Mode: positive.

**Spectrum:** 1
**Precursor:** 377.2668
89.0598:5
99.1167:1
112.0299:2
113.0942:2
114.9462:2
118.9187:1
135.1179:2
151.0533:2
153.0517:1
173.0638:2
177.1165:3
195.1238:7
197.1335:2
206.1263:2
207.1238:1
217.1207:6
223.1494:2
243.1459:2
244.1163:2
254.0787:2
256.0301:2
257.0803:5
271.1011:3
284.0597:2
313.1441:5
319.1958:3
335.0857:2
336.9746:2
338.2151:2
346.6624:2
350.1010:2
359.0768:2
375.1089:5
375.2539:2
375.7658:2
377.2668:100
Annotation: Composition C21H38NaO4+; not identified further. Another ion of the same compound would help confirm this. RT 520 s.

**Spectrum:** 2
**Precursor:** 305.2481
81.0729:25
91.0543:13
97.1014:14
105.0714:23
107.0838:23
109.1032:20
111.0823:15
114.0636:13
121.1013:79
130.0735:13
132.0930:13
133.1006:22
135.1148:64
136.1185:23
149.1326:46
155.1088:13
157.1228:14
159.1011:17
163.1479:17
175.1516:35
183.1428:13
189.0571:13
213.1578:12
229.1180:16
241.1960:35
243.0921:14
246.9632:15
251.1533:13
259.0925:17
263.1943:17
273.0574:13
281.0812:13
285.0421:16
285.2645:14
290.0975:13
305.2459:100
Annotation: Low-mass fragments fit 163.1479 C12H19+, 157.1228 C9H17O2+, 149.1326 C11H17+, 121.1013 C9H13+, 97.1014 C7H13+, 91.0543 C7H7+. RT 516 s.

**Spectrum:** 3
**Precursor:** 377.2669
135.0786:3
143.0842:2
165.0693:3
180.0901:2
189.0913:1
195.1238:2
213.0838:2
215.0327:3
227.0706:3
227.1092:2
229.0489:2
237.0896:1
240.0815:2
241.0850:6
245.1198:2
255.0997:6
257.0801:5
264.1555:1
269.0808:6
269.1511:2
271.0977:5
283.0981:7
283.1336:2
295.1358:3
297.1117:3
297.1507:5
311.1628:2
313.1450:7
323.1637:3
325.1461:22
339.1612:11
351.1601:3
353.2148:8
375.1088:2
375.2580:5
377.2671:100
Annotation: Composition C21H38NaO4+; not identified further. Another ion of the same compound would help confirm this. RT 525 s.

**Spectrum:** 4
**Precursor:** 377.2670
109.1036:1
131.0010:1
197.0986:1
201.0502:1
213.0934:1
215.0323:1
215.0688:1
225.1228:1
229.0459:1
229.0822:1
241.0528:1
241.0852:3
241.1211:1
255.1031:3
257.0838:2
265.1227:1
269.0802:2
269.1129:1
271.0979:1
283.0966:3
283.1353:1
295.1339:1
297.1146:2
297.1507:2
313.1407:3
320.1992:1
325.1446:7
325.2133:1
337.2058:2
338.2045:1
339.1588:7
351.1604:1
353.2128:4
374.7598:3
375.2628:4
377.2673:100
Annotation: Composition C21H38NaO4+; not identified further. Another ion of the same compound would help confirm this. RT 526 s.

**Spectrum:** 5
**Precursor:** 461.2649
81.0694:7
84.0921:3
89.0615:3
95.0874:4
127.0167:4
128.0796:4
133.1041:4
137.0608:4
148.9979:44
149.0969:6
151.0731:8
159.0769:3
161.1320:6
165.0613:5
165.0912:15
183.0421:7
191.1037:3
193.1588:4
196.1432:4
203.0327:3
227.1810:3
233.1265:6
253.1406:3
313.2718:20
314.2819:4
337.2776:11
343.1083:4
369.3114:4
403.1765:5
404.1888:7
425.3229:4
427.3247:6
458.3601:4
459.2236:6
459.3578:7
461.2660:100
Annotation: Tentative composition C21H43NaO7P+. A better scan would help confirm this. (p = 0.79). RT 525 s.
Structure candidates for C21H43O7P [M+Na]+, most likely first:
CCCCCCCCCCCCCCCC(=O)OCC(O)COP(=O)(O)OCC, p=15%
something else, p=85%

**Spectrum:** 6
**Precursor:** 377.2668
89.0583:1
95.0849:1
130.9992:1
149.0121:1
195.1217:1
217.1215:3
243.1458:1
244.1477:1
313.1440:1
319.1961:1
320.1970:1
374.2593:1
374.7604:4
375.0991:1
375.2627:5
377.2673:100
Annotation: Composition C21H38NaO4+; not identified further. Another ion of the same compound would help confirm this. RT 519 s.

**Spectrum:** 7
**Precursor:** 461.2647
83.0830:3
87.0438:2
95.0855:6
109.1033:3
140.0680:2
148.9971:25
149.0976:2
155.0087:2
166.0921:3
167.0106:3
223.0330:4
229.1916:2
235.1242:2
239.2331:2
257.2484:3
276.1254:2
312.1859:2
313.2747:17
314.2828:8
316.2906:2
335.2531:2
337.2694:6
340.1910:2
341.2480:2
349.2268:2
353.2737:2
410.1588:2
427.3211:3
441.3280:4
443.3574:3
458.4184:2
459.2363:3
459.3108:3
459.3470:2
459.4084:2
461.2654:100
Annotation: Tentative composition C21H43NaO7P+. (p = 0.80). RT 523 s.
Structure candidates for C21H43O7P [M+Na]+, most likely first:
CCCCCCCCCCCCCCCC(=O)OCC(O)COP(=O)(O)OCC, p=21%
something else, p=79%

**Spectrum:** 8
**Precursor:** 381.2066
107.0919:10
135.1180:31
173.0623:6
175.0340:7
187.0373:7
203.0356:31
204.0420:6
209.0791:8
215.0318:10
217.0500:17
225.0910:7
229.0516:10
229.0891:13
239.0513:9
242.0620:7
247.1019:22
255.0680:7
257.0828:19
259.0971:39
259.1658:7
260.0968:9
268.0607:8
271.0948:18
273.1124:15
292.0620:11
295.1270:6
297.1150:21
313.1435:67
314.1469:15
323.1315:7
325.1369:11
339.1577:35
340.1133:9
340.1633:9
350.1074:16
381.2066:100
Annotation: Mass differences fit C5H8 to 313.1435. Tentative composition C24H29O4+. A better scan would help confirm this. RT 514 s.

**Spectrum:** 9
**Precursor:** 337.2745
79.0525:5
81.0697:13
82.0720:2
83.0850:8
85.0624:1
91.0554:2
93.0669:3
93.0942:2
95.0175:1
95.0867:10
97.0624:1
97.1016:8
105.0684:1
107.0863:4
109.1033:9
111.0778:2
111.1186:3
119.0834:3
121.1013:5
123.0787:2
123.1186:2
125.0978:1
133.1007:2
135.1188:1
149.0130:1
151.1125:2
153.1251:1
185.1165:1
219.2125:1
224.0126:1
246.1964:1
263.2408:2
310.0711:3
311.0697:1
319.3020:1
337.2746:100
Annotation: Composition C21H37O3+; not identified further. A better scan would help confirm this. RT 519 s.

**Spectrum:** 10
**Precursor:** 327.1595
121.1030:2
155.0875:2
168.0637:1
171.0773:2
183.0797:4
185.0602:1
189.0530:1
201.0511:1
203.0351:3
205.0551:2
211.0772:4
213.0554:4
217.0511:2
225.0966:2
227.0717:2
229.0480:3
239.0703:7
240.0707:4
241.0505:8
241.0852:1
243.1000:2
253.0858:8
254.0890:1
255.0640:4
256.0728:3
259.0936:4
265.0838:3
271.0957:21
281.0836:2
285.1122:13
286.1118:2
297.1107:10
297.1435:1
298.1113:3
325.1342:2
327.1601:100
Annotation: Mass differences fit C3H6 to 285.1122, C4H8 to 271.0957. Composition C20H23O4+; not identified further. A better scan would help confirm this. RT 510 s.

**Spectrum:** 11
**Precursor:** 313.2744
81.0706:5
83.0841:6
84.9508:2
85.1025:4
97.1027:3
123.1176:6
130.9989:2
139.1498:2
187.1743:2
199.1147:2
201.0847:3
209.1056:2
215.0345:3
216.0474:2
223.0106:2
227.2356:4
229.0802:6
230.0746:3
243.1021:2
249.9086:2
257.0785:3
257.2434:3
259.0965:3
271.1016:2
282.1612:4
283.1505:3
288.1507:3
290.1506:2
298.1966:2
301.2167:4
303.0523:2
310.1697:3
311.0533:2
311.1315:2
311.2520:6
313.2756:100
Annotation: Tentative composition C19H37O3+. May be an in-source fragment. RT 522 s.

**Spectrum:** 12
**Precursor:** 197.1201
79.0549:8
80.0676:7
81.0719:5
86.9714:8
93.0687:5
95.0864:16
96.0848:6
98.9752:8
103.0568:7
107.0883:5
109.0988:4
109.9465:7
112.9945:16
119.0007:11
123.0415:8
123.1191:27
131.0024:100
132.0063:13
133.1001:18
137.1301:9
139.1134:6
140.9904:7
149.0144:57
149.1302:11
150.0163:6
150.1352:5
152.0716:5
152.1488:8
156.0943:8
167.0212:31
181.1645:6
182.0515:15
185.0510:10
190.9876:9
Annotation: Mass differences fit C2H2O3 to 123.1191. RT 526 s.

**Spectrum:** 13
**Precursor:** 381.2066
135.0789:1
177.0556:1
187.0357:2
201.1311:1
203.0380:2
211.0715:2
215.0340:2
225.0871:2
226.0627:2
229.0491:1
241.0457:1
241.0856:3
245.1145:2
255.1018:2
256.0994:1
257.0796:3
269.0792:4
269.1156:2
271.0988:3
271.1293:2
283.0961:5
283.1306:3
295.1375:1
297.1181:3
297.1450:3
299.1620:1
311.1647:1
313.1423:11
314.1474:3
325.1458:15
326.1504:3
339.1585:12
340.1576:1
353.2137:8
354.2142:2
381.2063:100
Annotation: Mass differences fit C3H6 to 339.1585. Composition C24H29O4+; not identified further. A better scan would help confirm this. RT 524 s.

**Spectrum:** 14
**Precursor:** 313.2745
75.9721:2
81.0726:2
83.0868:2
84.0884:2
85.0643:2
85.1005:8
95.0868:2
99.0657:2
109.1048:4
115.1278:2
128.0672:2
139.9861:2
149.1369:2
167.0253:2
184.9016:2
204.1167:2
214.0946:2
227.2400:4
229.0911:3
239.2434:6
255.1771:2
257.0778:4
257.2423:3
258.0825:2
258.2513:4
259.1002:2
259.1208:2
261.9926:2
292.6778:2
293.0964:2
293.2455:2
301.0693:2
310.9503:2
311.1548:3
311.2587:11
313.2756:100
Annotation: Assigned ions: 85.1005 C6H13+, 85.0643 C5H9O+. Tentative composition C19H37O3+. May be an in-source fragment. RT 524 s.

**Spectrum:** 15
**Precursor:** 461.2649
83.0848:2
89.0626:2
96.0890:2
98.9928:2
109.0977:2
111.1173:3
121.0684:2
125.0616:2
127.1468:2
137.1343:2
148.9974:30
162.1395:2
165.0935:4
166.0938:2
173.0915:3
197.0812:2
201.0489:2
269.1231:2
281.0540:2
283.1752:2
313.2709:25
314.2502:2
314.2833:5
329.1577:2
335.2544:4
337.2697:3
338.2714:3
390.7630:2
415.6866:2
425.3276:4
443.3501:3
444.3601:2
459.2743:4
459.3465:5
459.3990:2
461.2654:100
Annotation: Fragment formulas: 197.0812 C10H13O4+, 148.9974 C2H7NaO4P+, 111.1173 C8H15+, 83.0848 C6H11+. Tentative composition C21H43NaO7P+. RT 522 s.

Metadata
Organism or sample type: Citrus sinensis
Instrument: maXis 4G
Preparation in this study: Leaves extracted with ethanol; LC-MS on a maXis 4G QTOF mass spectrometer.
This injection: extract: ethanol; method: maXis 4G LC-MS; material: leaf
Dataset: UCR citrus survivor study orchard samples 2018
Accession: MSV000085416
